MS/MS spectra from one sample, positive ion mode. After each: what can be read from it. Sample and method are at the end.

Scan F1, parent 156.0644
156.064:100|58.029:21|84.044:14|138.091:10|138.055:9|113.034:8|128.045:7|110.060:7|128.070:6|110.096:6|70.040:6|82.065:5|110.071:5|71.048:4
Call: Losses from the precursor: H2O to 138.055, CO to 128.070, CH2O2 to 110.060, C2H2O3 to 82.065. Small ions: 138.055 C7H8NO2+, 128.070 C6H10NO2+, 113.034 C4H5N2O2+, 110.071 C5H8N3+, 110.060 C6H8NO+, 84.044 C4H6NO+, 82.065 C5H8N+, 58.029 C2H4NO+. Eluted at 432 s.

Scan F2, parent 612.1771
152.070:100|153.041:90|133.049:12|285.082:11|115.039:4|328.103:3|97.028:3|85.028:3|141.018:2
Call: Small ions: 152.070 C8H10NO2+, 133.049 C5H9O4+. Eluted at 434 s.

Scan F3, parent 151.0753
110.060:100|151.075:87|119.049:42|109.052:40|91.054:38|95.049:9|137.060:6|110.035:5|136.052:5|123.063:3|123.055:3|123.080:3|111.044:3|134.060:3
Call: The ion is C9H11O2+. Eluted at 435 s.

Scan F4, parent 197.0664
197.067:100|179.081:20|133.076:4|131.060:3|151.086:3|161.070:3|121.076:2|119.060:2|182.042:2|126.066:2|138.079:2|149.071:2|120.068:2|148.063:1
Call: Tentative composition C7H9N4O3+. This ion alone may not settle the call. Eluted at 436 s.

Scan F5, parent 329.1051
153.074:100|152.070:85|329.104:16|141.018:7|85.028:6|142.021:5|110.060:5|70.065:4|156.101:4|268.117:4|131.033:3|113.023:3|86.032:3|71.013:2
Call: Losses from the precursor: C6H8O6 to 153.074. Small ions: 110.060 C6H8NO+, 85.028 C4H5O2+. Eluted at 440 s.

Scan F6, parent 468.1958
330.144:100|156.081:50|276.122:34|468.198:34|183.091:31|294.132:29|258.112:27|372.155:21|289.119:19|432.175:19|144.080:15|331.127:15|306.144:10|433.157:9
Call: Reads as calcium adduct ion (CaC15H37N2O10Na+). Eluted at 440 s.

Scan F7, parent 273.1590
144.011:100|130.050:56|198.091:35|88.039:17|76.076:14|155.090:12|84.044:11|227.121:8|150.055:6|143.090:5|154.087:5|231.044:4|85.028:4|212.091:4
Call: Small ions: 88.039 C3H6NO2+, 84.044 C4H6NO+, 76.076 C3H10NO+. Eluted at 440 s.

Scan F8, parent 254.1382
174.091:100 C11H12NO+ (loss of C2H8O3)|195.065:84 C10H11O4+ (loss of C3H9N)|254.138:75 C13H20NO4+ precursor|60.081:66 C3H10N+ (loss of C10H10O4)|236.091:57|149.059:43 C9H9O2+ (loss of C4H11NO2)|153.054:39 C8H9O3+ (loss of C5H11NO)|218.081:23|192.102:12 C11H14NO2+ (loss of C2H6O2)|208.096:11 C11H14NO3+ (loss of C2H6O)|127.050:9|226.118:9|154.086:8 C8H12NO2+ (loss of C5H8O2)|72.081:6 C4H10N+ (loss of C9H10O4)
Call: Likely formula C13H19NO4 ([M+H]+, ion C13H20NO4+). A better scan would help confirm this. Eluted at 442 s.

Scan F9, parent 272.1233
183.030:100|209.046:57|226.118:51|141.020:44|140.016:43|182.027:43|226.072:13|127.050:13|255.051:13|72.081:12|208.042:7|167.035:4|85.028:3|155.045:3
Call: The ion is C11H18N3O5+. A better scan would help confirm this. Eluted at 443 s.

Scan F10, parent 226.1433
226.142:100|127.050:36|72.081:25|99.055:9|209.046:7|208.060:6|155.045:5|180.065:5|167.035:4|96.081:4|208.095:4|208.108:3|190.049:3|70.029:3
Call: Likely formula C12H19NO3 ([M+H]+, ion C12H20NO3+). Eluted at 443 s.

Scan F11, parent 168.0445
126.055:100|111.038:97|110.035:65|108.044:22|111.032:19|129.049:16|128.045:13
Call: The ion is C6H11NNaOS+. This ion alone may not settle the call. Eluted at 444 s.

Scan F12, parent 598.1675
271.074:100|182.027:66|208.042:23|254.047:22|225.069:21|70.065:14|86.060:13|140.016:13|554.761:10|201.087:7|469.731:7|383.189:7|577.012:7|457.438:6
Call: Small ions: 86.060 C4H8NO+, 70.065 C4H8N+. Eluted at 444 s.

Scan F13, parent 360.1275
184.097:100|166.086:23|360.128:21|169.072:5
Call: Ranked ion formulas (unconfirmed): C15H22NO9+ 0.64. The first would be C15H18O9 as [M+NH4]+. Under C15H22NO9+: fragment formulas: 184.097 C9H14NO3+, 166.086 C9H12NO2+. Losses from the precursor: C6H8O6 to 184.097. Eluted at 447 s.

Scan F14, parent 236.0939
159.065:100 C7H11O4+ (loss of C2H7NS)|219.068:41 C9H15O4S+ (loss of NH3)|206.067:38|236.096:33 C9H18NO4S+ precursor|141.054:27 C7H9O3+ (loss of C2H9NOS)|218.065:17|113.059:13 C6H9O2+ (loss of C3H9NO2S)|190.086:10|123.044:10 C7H7O2+ (loss of C2H11NO2S)|156.048:6 C7H10NOS+ (loss of C2H8O3)|208.046:5|218.082:5|172.096:4|152.070:3
Call: Tentative composition C9H18NO4S+. Eluted at 450 s.

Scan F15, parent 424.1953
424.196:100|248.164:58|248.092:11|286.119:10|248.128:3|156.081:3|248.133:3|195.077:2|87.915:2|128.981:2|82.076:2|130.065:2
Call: Ranked ion formulas (unconfirmed): C21H30NO8+ 0.81. Under C21H30NO8+: assigned ions: 248.164 C15H22NO2+, 248.128 C14H18NO3+, 248.092 C13H14NO4+, 156.081 C11H10N+. Losses from the precursor: C6H8O6 to 248.164. Eluted at 451 s.

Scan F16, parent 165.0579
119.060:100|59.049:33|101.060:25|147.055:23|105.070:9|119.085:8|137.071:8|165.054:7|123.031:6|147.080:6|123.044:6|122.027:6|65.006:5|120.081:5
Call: Tentative composition C6H13O3S+. This ion alone may not settle the call. Much of the strong signal is not assigned to this ion. Eluted at 452 s.

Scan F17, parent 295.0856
295.085:100 C12H15N4O3S+ precursor|123.079:30 C6H9N3+•|122.071:13 C6H8N3+ (loss of C6H7NO3S)|290.017:9|272.007:4|81.045:1 C4H5N2+|174.053:1|277.053:1|208.046:1|110.071:1|84.081:1|72.081:1|114.066:1
Call: Tentative composition C12H15N4O3S+. Eluted at 452 s.
Candidates for C12H14N4O3S [M+H]+, with the chance of each: Cc1ncc(Cn2c(C)c(CC(=O)O)sc2=O)c(N)n1 (in silico), p=13% | other, p=87%

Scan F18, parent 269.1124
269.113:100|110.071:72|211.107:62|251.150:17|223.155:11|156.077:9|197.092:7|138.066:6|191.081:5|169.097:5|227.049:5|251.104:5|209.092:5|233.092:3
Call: The ion is C12H17N2O5+. A better scan would help confirm this. Eluted at 452 s.

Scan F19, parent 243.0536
180.064:100 C7H8N4O2+•|212.054:51|197.067:43 C7H9N4O3+ (loss of CH2S)|213.044:23 C7H9N4O2S+ (loss of CH2O)|243.054:20 C8H11N4O3S+ precursor|179.056:16 C7H7N4O2+ (loss of CH4OS)|167.056:14 C6H7N4O2+ (loss of C2H4OS)|156.102:7|163.058:4|225.043:3|84.081:3
Call: Tentative composition C8H11N4O3S+. Eluted at 453 s.

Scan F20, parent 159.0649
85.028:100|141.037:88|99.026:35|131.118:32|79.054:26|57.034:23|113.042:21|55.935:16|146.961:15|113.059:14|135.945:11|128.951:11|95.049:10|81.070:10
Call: Likely formula C7H10O4 ([M+H]+, ion C7H11O4+). Eluted at 454 s.

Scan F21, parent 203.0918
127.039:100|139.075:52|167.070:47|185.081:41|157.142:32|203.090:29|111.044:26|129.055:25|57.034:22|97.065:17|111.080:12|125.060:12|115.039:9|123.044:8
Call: Losses from the precursor: H2O to 185.081, 2 H2O to 167.070, CH2O2 + H2O to 139.075, C6H10O4 to 57.034. Small ions: 139.075 C8H11O2+, 129.055 C6H9O3+, 127.039 C6H7O3+, 125.060 C7H9O2+, 115.039 C5H7O3+, 111.080 C7H11O+, 111.044 C6H7O2+, 97.065 C6H9O+, 57.034 C3H5O+. Eluted at 455 s.

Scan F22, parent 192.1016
192.102:100 C11H14NO2+ precursor|148.062:7|150.054:6 C8H8NO2+ (loss of C3H6)|146.060:5 C9H8NO+ (loss of C2H6O)|174.091:3 C11H12NO+ (loss of H2O)|146.096:3 C10H12N+ (loss of CH2O2)|133.064:2 C9H9O+ (loss of C2H5NO)|174.053:2|164.070:2 C9H10NO2+ (loss of C2H4)|136.075:1 C8H10NO+ (loss of C3H4O)|92.079:1|121.050:1|108.044:1 C6H6NO+ (loss of C5H8O)|130.825:1
Call: The ion is C11H14NO2+. Eluted at 455 s.

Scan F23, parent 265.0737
77.005:100 C2H5OS+ (loss of C8H12O5)|107.049:96 C7H7O+ (loss of C3H10O5S)|135.044:80 C8H7O2+ (loss of C2H10O4S)|153.054:59 C8H9O3+ (loss of C2H8O3S)|171.065:40 C8H11O4+ (loss of C2H6O2S)|247.063:29 C10H15O5S+ (loss of H2O)|265.074:18 C10H17O6S+ precursor|229.053:15 C10H13O4S+ (loss of 2 H2O)|79.054:14 C6H7+ (loss of C4H10O6S)|125.060:14 C7H9O2+ (loss of C3H8O4S)|83.049:10 C5H7O+ (loss of C5H10O5S)|95.049:9 C6H7O+ (loss of C4H10O5S)|111.044:4|129.054:3
Call: Tentative composition C10H17O6S+. Eluted at 455 s.

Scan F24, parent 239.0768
109.065:100 C7H9O+ (loss of C2H2N4O3)|221.066:85 C9H9N4O3+ (loss of H2O)|157.068:58|239.077:52 C9H11N4O4+ precursor|139.057:48|221.090:30|193.092:29|198.071:28|91.054:21 C7H7+ (loss of C2H4N4O4)|81.070:16 C6H9+ (loss of C3H2N4O4)|92.062:10 C7H8+•|67.055:9 C5H7+ (loss of C4H4N4O4)|164.070:8|150.055:8 C8H8NO2+ (loss of CH3N3O2)
Call: Tentative composition C9H11N4O4+. Eluted at 456 s.

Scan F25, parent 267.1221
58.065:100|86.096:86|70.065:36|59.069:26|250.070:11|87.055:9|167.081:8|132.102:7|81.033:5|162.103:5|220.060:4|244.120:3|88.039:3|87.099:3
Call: Small ions: 132.102 C6H14NO2+, 87.055 C3H7N2O+, 86.096 C5H12N+, 81.033 C5H5O+, 70.065 C4H8N+, 58.065 C3H8N+. Eluted at 456 s.

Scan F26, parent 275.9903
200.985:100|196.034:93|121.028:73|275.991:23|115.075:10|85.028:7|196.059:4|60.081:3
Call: Losses from the precursor: SO3 to 196.034. Small ions: 85.028 C4H5O2+. Eluted at 457 s.

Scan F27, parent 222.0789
163.042:100 C6H11O3S+ (loss of C2H5NO)|117.037:80 C5H9OS+ (loss of C3H7NO3)|101.060:79 C5H9O2+ (loss of C3H7NO2S)|130.050:57 C5H8NO3+ (loss of C3H8OS)|180.069:39 C6H14NO3S+ (loss of C2H2O)|176.089:33|91.021:17 C3H7OS+ (loss of C5H9NO3)|88.039:16 C3H6NO2+ (loss of C5H10O2S)|204.101:11|84.044:7 C4H6NO+ (loss of C4H10O3S)|175.086:7|204.067:7|176.072:7|205.052:7 C8H13O4S+ (loss of NH3)
Call: Tentatively N-Acetyl-S- (3-hydroxypropyl)-cysteine, CC(=O)NC(CSCCCO)C(=O)O (C8H15NO4S, [M+H]+). Class: Carboxylic acids and derivatives. Eluted at 457 s.
Candidates for C8H15NO4S [M+H]+, with the chance of each: N-Acetyl-S- (3-hydroxypropyl)-cysteine, CC(=O)NC(CSCCCO)C(=O)O, p=55% | N-Acetyl-S-(2-hydroxypropyl)-cysteine, CC(=O)NC(CSCC(C)O)C(=O)O, p=3% | other, p=42%

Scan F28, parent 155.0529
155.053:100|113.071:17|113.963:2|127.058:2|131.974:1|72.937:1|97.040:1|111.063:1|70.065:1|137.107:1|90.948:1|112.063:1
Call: Tentative composition C7H8NO3+. The selected precursor is its M+1 isotope peak. Eluted at 458 s.

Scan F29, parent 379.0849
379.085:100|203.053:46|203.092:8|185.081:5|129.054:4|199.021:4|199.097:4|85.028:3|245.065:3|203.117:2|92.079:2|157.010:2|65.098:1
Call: Losses from the precursor: C6H8O6 to 203.053. Small ions: 129.054 C6H9O3+, 85.028 C4H5O2+. Eluted at 459 s.

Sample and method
Species: Homo sapiens
Treatment: nonsmokers
Material: urine
Method: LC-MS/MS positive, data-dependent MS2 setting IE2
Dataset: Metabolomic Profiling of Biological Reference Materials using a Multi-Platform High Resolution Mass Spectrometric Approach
